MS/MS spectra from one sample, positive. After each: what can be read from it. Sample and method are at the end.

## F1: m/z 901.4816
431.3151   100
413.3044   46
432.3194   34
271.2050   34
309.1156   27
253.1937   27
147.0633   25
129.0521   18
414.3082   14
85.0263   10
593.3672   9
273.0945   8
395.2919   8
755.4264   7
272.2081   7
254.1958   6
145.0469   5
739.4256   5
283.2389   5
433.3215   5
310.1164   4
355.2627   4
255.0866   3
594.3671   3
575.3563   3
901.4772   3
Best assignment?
[M+H]+ of C45H72O18; a weak lead is CC1OC(OC2C(OC3CCC4(C)C(=CCC5C4CCC4(C)C5CC5OC6(CCC(CO)CO6)C(C)C54)C3)OC(CO)C(O)C2OC2OC(CO)C(O)C(O)C2O)C(O)C(O)C1O or something close to it. Class: Steroids and steroid derivatives. It comes off at 4.4 min.
Peak assignments: 901.4772: precursor | 755.4264: C43H63O11+ | 593.3672: C33H53O9+ | 431.3151: C27H43O4+ | 413.3044: C27H41O3+ | 395.2919: C27H39O2+ | 309.1156: C12H21O9+ | 283.2389: C21H31+ | 273.0945: C12H17O7+ | 271.2050: C19H27O+ | 253.1937: C19H25+ | 147.0633: C6H11O4+ | 145.0469: C6H9O4+ | 129.0521: C6H9O3+ | 85.0263: C4H5O2+

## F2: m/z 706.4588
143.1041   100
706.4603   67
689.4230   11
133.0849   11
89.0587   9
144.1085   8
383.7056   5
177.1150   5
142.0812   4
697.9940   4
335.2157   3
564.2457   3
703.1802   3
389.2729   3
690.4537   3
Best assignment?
Tentative composition C32H68NO15+. This scan alone may not settle the call. It comes off at 4.4 min.
Peak assignments: 706.4603: precursor | 689.4230: C32H65O15+ (NH3 lost) | 143.1041: C8H15O2+ | 89.0587: C4H9O2+

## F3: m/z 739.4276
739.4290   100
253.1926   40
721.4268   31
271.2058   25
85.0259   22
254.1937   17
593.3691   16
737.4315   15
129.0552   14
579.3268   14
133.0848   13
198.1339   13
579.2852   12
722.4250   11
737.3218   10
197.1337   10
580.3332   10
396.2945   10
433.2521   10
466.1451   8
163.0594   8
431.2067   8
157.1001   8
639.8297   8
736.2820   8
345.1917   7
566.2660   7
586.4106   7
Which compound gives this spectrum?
Tentative composition C39H63O13+. This scan alone may not settle the call. It comes off at 4.4 min.

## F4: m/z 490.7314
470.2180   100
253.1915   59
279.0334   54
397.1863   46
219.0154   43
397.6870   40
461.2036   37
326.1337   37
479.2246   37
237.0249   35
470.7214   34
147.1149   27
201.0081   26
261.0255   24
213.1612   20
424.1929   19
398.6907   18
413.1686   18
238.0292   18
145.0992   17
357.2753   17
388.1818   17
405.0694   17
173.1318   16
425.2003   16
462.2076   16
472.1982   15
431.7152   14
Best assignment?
Losses from the precursor: HF to 470.7214. It comes off at 4.4 min.

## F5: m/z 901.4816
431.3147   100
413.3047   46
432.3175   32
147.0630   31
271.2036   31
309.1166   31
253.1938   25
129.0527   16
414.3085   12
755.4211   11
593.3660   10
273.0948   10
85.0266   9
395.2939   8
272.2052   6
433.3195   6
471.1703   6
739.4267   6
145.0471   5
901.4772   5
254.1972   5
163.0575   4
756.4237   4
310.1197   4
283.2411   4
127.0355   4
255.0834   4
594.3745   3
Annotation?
[M+H]+ of C45H72O18; a weak lead is CC1OC(OC2C(OC3CCC4(C)C(=CCC5C4CCC4(C)C5CC5OC6(CCC(CO)CO6)C(C)C54)C3)OC(CO)C(O)C2OC2OC(CO)C(O)C(O)C2O)C(O)C(O)C1O or something close to it. Class: Steroids and steroid derivatives. It comes off at 4.4 min.
Peak assignments: 901.4772: precursor | 755.4211: C39H63O14+ | 593.3660: C33H53O9+ | 431.3147: C27H43O4+ | 413.3047: C27H41O3+ | 309.1166: C12H21O9+ | 273.0948: C12H17O7+ | 271.2036: C19H27O+ | 253.1938: C19H25+ | 163.0575: C6H11O5+ | 147.0630: C6H11O4+ | 145.0471: C6H9O4+ | 129.0527: C6H9O3+ | 85.0266: C4H5O2+

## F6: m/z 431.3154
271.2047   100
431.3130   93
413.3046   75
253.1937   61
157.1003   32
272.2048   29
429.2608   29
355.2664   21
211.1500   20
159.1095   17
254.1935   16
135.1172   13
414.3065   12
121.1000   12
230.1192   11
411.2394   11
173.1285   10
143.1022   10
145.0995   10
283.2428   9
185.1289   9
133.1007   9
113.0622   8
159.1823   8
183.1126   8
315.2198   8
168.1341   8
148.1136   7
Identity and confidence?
Tentative composition C27H43O4+. It comes off at 4.4 min.
Peak assignments: 431.3130: precursor | 413.3046: C27H41O3+ (H2O lost) | 283.2428: C21H31+ | 271.2047: C19H27O+ | 253.1937: C19H25+ | 157.1003: C12H13+ | 145.0995: C11H13+ | 135.1172: C10H15+ | 133.1007: C10H13+ | 121.1000: C9H13+

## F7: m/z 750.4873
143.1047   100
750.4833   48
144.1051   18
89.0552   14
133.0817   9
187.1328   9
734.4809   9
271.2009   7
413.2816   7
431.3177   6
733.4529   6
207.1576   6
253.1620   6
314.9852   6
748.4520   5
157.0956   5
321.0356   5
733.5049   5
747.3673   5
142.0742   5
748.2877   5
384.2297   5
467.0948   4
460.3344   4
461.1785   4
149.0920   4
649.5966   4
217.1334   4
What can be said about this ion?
Likely formula C34H68O16 ([M+NH4]+, ion C34H72NO16+). This scan alone may not settle the call. It comes off at 4.4 min.
Peak assignments: 750.4833: precursor | 733.4529: C34H69O16+ (NH3 lost) | 384.2297: C27H30NO+ | 253.1620: C11H25O6+ | 207.1576: C10H23O4+ | 187.1328: C10H19O3+ | 143.1047: C8H15O2+
Possible structures for C34H68O16 [M+NH4]+ (probability): CCCCCC(=O)OCCOCCOCCOCCOCCOCCOCCOCCOCCOCCOCCOCCOCCOCCO (in silico), p=14% | other, p=86%

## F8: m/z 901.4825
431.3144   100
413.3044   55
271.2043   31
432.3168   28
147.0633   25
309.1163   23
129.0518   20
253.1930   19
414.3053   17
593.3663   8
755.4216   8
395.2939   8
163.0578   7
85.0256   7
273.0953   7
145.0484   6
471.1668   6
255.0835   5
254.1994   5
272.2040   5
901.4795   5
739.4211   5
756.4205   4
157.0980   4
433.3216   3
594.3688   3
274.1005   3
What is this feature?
[M+H]+ of C45H72O18; a weak lead is CC1OC(OC2C(OC3CCC4(C)C(=CCC5C4CCC4(C)C5CC5OC6(CCC(CO)CO6)C(C)C54)C3)OC(CO)C(O)C2OC2OC(CO)C(O)C(O)C2O)C(O)C(O)C1O or something close to it. Class: Steroids and steroid derivatives. It comes off at 4.4 min.
Peak assignments: 901.4795: precursor | 755.4216: C39H63O14+ | 739.4211: C39H63O13+ | 593.3663: C33H53O9+ | 431.3144: C27H43O4+ | 413.3044: C27H41O3+ | 309.1163: C12H21O9+ | 273.0953: C12H17O7+ | 271.2043: C19H27O+ | 255.0835: C12H15O6+ | 253.1930: C19H25+ | 163.0578: C6H11O5+ | 147.0633: C6H11O4+ | 145.0484: C6H9O4+

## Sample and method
Organism: Homo sapiens
Acquired on: maXis impact HD
Sample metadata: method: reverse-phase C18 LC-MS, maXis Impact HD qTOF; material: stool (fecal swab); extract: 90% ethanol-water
Dataset: American Gut Phase 1 - Metabolomics
